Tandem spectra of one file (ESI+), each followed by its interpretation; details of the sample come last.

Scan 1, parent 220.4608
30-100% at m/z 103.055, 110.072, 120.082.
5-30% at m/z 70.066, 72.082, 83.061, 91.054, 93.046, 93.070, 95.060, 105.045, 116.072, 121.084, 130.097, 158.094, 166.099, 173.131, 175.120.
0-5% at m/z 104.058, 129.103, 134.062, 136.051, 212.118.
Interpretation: Not annotated. RT 2.6 min.

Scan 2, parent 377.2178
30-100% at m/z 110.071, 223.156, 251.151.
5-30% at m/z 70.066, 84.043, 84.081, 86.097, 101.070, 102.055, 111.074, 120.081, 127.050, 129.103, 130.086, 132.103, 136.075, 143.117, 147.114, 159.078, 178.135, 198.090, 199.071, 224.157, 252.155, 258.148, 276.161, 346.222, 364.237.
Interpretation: Small ions: 120.081 C8H10N+, 102.055 C4H8NO2+, 86.097 C5H12N+, 84.081 C5H10N+, 70.066 C4H8N+. Often a marker: 86.097 (leucine or isoleucine immonium), 84.081 (lysine or pipecolate immonium); isomers are possible. RT 2.6 min.

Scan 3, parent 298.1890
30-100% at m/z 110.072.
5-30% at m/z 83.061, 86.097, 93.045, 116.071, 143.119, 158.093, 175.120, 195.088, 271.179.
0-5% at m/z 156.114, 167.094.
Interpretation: Ranked ion formulas (unconfirmed): C13H24N5O3+ (score 0.18, explains 94%). Small ions: 86.097 C5H12N+, 83.061 C4H7N2+. Often a marker: 86.097 (leucine or isoleucine immonium); isomers are possible. RT 2.8 min.

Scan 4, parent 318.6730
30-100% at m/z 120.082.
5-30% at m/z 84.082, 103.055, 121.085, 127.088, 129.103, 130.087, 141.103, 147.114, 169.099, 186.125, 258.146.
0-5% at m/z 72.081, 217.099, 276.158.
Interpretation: Small ions: 103.055 C8H7+, 84.082 C5H10N+. RT 2.8 min.

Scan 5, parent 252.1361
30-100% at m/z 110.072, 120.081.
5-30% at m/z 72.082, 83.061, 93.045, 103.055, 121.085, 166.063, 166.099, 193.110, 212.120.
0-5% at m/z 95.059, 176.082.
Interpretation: Ranked ion formulas (unconfirmed): C12H18N3O3+ (score 0.26, explains 79%). Small ions: 120.081 C8H10N+, 103.055 C8H7+, 83.061 C4H7N2+, 72.082 C4H10N+. Often a marker: 120.081 (phenylalanine immonium); isomers are possible. RT 2.9 min.

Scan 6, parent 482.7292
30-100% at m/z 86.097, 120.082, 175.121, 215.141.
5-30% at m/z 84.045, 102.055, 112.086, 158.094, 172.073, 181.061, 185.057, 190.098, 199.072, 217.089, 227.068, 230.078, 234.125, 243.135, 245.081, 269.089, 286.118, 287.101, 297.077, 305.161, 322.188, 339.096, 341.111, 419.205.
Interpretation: Small ions: 120.082 C8H10N+, 102.055 C4H8NO2+, 86.097 C5H12N+, 84.045 C4H6NO+. Often a marker: 120.082 (phenylalanine immonium), 86.097 (leucine or isoleucine immonium); isomers are possible. RT 2.9 min.

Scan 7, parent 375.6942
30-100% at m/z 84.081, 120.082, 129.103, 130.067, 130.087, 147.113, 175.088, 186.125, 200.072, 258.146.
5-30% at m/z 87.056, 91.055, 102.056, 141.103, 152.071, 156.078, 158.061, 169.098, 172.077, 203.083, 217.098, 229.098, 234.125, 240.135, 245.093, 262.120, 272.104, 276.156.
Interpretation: Small ions: 147.113 C6H15N2O2+, 130.067 C9H8N+, 120.082 C8H10N+, 102.056 C4H8NO2+, 91.055 C7H7+, 87.056 C3H7N2O+, 84.081 C5H10N+. Often a marker: 130.067 (indole methylene), 120.082 (phenylalanine immonium), 84.081 (lysine or pipecolate immonium); isomers are possible. RT 2.9 min.

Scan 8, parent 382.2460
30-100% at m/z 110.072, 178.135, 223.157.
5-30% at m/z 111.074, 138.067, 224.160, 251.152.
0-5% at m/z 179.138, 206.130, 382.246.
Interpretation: [M+H]+ of C18H31N5O4; a weak lead is CCC(C)C(NC(=O)C(NC(=O)C(N)Cc1cnc[nH]1)C(C)CC)C(=O)O or something close to it. Likely class: Polypeptides. (p = 0.52). RT 2.9 min.
Peaks: 110.072 C5H8N3+ | 138.067 C6H8N3O+ | 178.135 C10H16N3+ | 206.130 C11H16N3O+ | 223.157 C11H19N4O+ | 251.152 C12H19N4O2+ | 382.246 C18H32N5O4+ precursor
Possible structures for C18H31N5O4 [M+H]+ (probability): CC(C)CC(NC(=O)C(CC(C)C)NC(=O)C(N)Cc1cnc[nH]1)C(=O)O 0.16 | CCC(C)C(NC(=O)C(CC(C)C)NC(=O)C(N)Cc1cnc[nH]1)C(=O)O 0.08 | CCC(C)C(NC(=O)C(NC(=O)C(N)Cc1cnc[nH]1)C(C)CC)C(=O)O 0.08 | CCC(C)C(NC(=O)C(N)Cc1cnc[nH]1)C(=O)NC(CC(C)C)C(=O)O 0.06 | other 0.62

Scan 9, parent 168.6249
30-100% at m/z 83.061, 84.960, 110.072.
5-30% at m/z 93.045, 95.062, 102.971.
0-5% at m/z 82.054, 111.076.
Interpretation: Not annotated. RT 2.9 min.

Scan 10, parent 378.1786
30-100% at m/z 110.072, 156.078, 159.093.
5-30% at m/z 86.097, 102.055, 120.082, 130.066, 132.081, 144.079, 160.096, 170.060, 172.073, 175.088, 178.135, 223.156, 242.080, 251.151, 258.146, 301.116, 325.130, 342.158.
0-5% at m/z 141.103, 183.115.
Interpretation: Small ions: 132.081 C9H10N+, 130.066 C9H8N+, 120.082 C8H10N+, 102.055 C4H8NO2+, 86.097 C5H12N+. Often a marker: 86.097 (leucine or isoleucine immonium); isomers are possible. RT 3.0 min.

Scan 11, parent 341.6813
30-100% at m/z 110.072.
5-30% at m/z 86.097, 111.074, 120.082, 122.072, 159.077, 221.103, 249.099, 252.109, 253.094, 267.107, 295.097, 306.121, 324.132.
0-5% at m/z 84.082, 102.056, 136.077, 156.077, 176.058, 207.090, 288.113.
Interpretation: Small ions: 120.082 C8H10N+, 86.097 C5H12N+. Often a marker: 86.097 (leucine or isoleucine immonium); isomers are possible. RT 3.0 min.

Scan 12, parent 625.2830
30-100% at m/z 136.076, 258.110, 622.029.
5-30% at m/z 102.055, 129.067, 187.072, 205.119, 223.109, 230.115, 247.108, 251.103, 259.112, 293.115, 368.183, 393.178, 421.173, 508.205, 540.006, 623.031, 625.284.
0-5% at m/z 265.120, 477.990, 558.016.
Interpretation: Tentative composition C27H41N6O11+. A better scan would help confirm this. Some main peaks are unassigned, so the spectrum may be mixed. RT 3.1 min.

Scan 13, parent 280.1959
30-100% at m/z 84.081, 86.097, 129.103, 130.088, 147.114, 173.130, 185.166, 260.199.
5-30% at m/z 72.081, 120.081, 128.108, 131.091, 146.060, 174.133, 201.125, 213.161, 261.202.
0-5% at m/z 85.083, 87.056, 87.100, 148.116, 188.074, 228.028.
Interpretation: Small ions: 86.097 C5H12N+, 72.081 C4H10N+. Often a marker: 86.097 (leucine or isoleucine immonium); isomers are possible. RT 3.1 min.

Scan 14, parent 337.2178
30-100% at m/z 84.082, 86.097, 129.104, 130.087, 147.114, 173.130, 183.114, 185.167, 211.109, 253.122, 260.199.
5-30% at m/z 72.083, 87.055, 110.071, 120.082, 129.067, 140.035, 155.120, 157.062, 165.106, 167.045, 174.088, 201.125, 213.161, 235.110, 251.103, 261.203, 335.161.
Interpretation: Small ions: 120.082 C8H10N+, 87.055 C3H7N2O+, 86.097 C5H12N+, 84.082 C5H10N+. Often a marker: 120.082 (phenylalanine immonium), 84.082 (lysine or pipecolate immonium); isomers are possible. RT 3.1 min.

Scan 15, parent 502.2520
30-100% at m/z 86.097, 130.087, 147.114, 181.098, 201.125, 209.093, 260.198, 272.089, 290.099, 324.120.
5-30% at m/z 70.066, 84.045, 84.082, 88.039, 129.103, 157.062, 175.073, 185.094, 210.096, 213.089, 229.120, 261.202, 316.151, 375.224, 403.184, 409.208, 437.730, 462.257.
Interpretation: Tentative composition C21H36N5O9+. The call may need more than this one scan. (p = 0.68). RT 3.2 min.
Peaks: 70.066 C4H8N+ | 84.045 C4H6NO+ | 84.082 C5H10N+ | 86.097 C5H12N+ | 88.039 C3H6NO2+ | 129.103 C6H13N2O+ | 130.087 C6H12NO2+ | 147.114 C6H15N2O2+ | 157.062 C6H9N2O3+ | 175.073 C6H11N2O4+ | 181.098 C9H13N2O2+ | 185.094 C8H13N2O3+ | 201.125 C9H17N2O3+ | 209.093 C10H13N2O3+ | 213.089 C9H13N2O4+ | 229.120 C10H17N2O4+ | 260.198 C12H26N3O3+ | 272.089 C10H14N3O6+ | 290.099 C10H16N3O7+ | 316.151 C13H22N3O6+ | 324.120 C14H18N3O6+ | 375.224 C16H31N4O6+ | 403.184 C16H27N4O8+ (C5H9NO lost)

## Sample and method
Source: Mus musculus
Acquired on: maXis
Preparation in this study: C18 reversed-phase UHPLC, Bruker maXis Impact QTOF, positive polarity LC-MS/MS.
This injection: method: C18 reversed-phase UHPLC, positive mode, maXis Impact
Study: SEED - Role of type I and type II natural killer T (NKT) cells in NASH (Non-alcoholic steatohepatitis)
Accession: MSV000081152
